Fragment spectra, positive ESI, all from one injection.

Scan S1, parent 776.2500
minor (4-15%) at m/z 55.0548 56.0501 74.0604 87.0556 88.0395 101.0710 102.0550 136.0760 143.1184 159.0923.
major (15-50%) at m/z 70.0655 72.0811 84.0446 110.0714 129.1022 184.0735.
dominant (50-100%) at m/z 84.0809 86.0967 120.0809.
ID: Low-mass fragments fit 159.0923 C10H11N2+, 143.1184 C7H15N2O+, 136.0760 C8H10NO+, 120.0809 C8H10N+, 110.0714 C5H8N3+, 102.0550 C4H8NO2+, 87.0556 C3H7N2O+, 86.0967 C5H12N+, 84.0809 C5H10N+, 84.0446 C4H6NO+, 72.0811 C4H10N+, 70.0655 C4H8N+, 56.0501 C3H6N+, 55.0548 C4H7+. RT = 5.3 min

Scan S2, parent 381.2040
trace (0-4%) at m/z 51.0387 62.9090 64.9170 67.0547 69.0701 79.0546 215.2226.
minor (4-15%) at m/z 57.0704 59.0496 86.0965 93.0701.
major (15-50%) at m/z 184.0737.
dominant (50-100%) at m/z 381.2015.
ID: Low-mass fragments fit 93.0701 C7H9+, 86.0965 C5H12N+, 79.0546 C6H7+, 69.0701 C5H9+, 67.0547 C5H7+, 59.0496 C3H7O+, 57.0704 C4H9+. RT = 5.7 min

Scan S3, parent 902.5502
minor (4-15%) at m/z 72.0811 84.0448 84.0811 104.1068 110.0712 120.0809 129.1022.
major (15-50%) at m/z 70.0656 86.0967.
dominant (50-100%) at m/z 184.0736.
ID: Low-mass fragments fit 120.0809 C8H10N+, 86.0967 C5H12N+, 84.0811 C5H10N+, 84.0448 C4H6NO+, 72.0811 C4H10N+, 70.0656 C4H8N+. RT = 5.7 min

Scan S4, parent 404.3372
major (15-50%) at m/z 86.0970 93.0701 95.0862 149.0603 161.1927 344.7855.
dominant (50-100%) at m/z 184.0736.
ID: Low-mass fragments fit 95.0862 C7H11+, 93.0701 C7H9+, 86.0970 C5H12N+. RT = 5.8 min

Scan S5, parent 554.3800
minor (4-15%) at m/z 86.0966 [C5H12N+] 125.0003 [C2H6O4P+] 522.3553 [C26H53NO7P+ loss of CH4O].
major (15-50%) at m/z 184.0736 [C5H15NO4P+] 258.1102 [C8H21NO6P+].
dominant (50-100%) at m/z 104.1071 [C5H14NO+].
ID: Tentatively the lipid LPC 19:0;O (C27H56NO8P, [M+H]+). RT = 5.9 min

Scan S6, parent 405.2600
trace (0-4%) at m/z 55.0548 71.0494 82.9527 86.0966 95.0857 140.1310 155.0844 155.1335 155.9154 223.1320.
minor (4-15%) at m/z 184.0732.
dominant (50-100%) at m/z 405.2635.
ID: Low-mass fragments fit 95.0857 C7H11+, 86.0966 C5H12N+, 71.0494 C4H7O+, 55.0548 C4H7+. RT = 6.0 min

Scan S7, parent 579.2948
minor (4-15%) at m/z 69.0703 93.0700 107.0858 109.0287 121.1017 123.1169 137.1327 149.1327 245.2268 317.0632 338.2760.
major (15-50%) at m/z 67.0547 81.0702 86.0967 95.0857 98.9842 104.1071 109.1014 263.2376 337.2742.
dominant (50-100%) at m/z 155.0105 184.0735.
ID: Low-mass fragments fit 123.1169 C9H15+, 109.1014 C8H13+, 107.0858 C8H11+, 104.1071 C5H14NO+, 95.0857 C7H11+, 93.0700 C7H9+, 86.0967 C5H12N+, 81.0702 C6H9+, 67.0547 C5H7+. RT = 6.3 min

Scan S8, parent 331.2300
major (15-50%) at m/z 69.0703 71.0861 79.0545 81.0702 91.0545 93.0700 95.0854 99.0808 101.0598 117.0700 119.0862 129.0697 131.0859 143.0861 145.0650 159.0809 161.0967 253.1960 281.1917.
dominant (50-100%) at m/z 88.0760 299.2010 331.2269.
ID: Low-mass fragments fit 131.0859 C10H11+, 129.0697 C10H9+, 119.0862 C9H11+, 117.0700 C9H9+, 101.0598 C5H9O2+, 99.0808 C6H11O+, 95.0854 C7H11+, 93.0700 C7H9+, 91.0545 C7H7+, 88.0760 C4H10NO+, 81.0702 C6H9+, 79.0545 C6H7+, 71.0861 C5H11+, 69.0703 C5H9+. RT = 6.3 min

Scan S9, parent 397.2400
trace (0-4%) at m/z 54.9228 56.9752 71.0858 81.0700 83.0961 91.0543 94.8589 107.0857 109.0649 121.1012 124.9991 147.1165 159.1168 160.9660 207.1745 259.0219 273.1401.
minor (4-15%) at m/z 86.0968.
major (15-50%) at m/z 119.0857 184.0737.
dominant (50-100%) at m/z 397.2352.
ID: Low-mass fragments fit 159.1168 C12H15+, 147.1165 C11H15+, 121.1012 C9H13+, 119.0857 C9H11+, 109.0649 C7H9O+, 107.0857 C8H11+, 91.0543 C7H7+, 86.0968 C5H12N+, 81.0700 C6H9+, 71.0858 C5H11+. RT = 6.6 min

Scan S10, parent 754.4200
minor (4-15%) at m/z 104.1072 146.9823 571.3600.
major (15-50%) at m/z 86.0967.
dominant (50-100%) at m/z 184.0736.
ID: Low-mass fragments fit 104.1072 C5H14NO+, 86.0967 C5H12N+. RT = 6.9 min

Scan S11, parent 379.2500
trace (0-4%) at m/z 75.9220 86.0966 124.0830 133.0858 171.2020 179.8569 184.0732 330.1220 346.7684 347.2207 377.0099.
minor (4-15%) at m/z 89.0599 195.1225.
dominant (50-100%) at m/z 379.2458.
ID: Low-mass fragments fit 89.0599 C4H9O2+, 86.0966 C5H12N+. RT = 7.0 min

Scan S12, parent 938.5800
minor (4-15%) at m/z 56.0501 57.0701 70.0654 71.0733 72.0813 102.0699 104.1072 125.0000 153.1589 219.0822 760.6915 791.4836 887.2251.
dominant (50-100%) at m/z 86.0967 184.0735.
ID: Low-mass fragments fit 104.1072 C5H14NO+, 86.0967 C5H12N+, 72.0813 C4H10N+, 70.0654 C4H8N+. RT = 7.1 min

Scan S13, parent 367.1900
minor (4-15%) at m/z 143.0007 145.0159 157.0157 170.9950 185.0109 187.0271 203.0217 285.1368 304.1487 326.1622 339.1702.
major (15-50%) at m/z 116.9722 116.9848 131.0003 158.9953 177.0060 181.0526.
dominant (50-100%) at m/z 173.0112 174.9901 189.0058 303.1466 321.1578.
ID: No annotation. RT = 7.5 min

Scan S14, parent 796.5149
minor (4-15%) at m/z 125.0002 [C2H6O4P+] 185.0768 264.2686 [C18H34N+].
major (15-50%) at m/z 86.0967 [C5H12N+].
dominant (50-100%) at m/z 184.0736 [C5H15NO4P+].
ID: Best ion formula, uncertain: C43H75NO10P+. A better scan would help confirm this. RT = 7.5 min

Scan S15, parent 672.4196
minor (4-15%) at m/z 336.4101 429.6541.
major (15-50%) at m/z 81.0702 [C6H9+] 146.9819 [C2H5NaO4P+] 613.3465 [C30H55NaO9P+ loss of C3H9N].
dominant (50-100%) at m/z 86.0966 [C5H12N+] 184.0736 489.3571.
ID: Best ion formula, uncertain: C33H64NNaO9P+. RT = 7.5 min

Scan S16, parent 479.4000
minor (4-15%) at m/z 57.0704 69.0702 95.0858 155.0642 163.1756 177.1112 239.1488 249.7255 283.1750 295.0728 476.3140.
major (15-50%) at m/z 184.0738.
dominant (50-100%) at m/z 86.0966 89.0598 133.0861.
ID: Low-mass fragments fit 133.0861 C6H13O3+, 95.0858 C7H11+, 89.0598 C4H9O2+, 86.0966 C5H12N+, 57.0704 C4H9+. RT = 7.8 min

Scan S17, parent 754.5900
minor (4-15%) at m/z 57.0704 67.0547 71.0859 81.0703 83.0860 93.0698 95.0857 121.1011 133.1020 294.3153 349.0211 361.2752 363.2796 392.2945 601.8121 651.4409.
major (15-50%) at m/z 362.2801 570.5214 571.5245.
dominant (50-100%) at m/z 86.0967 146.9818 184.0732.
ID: Low-mass fragments fit 133.1020 C10H13+, 121.1011 C9H13+, 95.0857 C7H11+, 93.0698 C7H9+, 86.0967 C5H12N+, 83.0860 C6H11+, 81.0703 C6H9+, 71.0859 C5H11+, 67.0547 C5H7+, 57.0704 C4H9+. RT = 8.0 min

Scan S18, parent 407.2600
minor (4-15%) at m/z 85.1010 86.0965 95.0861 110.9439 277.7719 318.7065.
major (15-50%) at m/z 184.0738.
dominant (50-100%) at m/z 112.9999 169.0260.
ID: Low-mass fragments fit 95.0861 C7H11+, 86.0965 C5H12N+. RT = 8.1 min

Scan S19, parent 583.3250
minor (4-15%) at m/z 81.0701 [C6H9+] 85.1014 [C6H13+] 97.1013 [C7H13+] 109.1014 [C8H13+] 165.9042 308.9910 342.3090 510.1238.
major (15-50%) at m/z 57.0704 [C4H9+] 71.0858 [C5H11+] 95.0859 [C7H11+] 98.9843 [H4O4P+].
dominant (50-100%) at m/z 155.0107 [C3H8O5P+] 341.3048 [C21H41O3+].
ID: Probably LPI 18:0, C27H53O12P, as [M+H-H2O]+. RT = 8.4 min

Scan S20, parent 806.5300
minor (4-15%) at m/z 57.0704 [C4H9+] 71.0858 [C5H11+] 81.0703 [C6H9+] 95.0855 [C7H11+] 105.0694 [C8H9+] 111.0444 [C6H7O2+] 125.0003 [C2H6O4P+] 185.0773.
major (15-50%) at m/z 86.0967 [C5H12N+] 146.9821.
dominant (50-100%) at m/z 184.0736 [C5H15NO4P+].
ID: Best ion formula, uncertain: C45H77NO9P+. RT = 8.5 min

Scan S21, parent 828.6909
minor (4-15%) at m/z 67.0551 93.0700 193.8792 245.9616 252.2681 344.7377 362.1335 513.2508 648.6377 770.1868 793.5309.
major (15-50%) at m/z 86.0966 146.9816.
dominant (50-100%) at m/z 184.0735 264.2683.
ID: Low-mass fragments fit 93.0700 C7H9+, 86.0966 C5H12N+, 67.0551 C5H7+. RT = 9.0 min

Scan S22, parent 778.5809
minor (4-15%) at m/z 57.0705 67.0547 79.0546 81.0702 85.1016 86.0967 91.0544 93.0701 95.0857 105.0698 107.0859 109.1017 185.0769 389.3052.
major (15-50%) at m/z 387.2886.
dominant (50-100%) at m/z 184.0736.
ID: Low-mass fragments fit 109.1017 C8H13+, 107.0859 C8H11+, 105.0698 C8H9+, 95.0857 C7H11+, 93.0701 C7H9+, 91.0544 C7H7+, 86.0967 C5H12N+, 81.0702 C6H9+, 79.0546 C6H7+, 67.0547 C5H7+, 57.0705 C4H9+. RT = 9.1 min

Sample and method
Sample origin: Mus musculus
MS platform: Q Exactive
Preparation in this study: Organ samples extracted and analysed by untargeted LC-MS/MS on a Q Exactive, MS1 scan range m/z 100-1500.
Sample metadata: material: heart; sex: female
Data set: ABX 3D Mouse Plates 22-28
